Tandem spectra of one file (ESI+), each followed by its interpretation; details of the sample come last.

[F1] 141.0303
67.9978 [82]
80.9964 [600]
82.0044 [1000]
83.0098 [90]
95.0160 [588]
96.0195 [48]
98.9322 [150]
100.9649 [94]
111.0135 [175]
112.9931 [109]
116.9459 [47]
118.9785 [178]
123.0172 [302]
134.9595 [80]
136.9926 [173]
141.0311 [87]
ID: Ion C5H5N2O3+, likely [M+H]+ of C5H4N2O3; structure open. tR 0.3 min.

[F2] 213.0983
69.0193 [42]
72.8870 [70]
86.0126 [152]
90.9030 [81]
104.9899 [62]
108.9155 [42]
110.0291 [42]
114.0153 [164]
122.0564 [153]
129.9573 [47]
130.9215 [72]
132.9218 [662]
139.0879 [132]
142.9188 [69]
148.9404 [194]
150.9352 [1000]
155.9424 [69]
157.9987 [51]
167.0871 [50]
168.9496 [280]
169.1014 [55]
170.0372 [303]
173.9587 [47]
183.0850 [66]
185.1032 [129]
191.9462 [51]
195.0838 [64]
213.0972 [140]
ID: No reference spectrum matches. No confident formula. Precursor loses CO to 185.1032. By mass alone: 139.0879 C7H11N2O+. tR 1.0 min.

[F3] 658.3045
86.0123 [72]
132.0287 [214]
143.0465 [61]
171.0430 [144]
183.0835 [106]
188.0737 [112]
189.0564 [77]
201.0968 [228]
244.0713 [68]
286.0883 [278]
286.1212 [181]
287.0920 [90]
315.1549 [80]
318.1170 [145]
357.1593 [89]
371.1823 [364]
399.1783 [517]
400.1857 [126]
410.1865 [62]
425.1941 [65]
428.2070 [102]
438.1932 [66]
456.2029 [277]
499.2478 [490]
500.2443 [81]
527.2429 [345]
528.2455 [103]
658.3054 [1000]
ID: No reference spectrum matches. Candidate ion formulas, none certain: C33H49NNaO9S+ (100% of fragment height). tR 1.9 min.

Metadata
Source: Photobacterium galatheae
Instrument: impact HD
Sample: extract: methanol; medium: DSMZ medium 514; setting: growth temperature 30 C; strain: DSM 100496
Study: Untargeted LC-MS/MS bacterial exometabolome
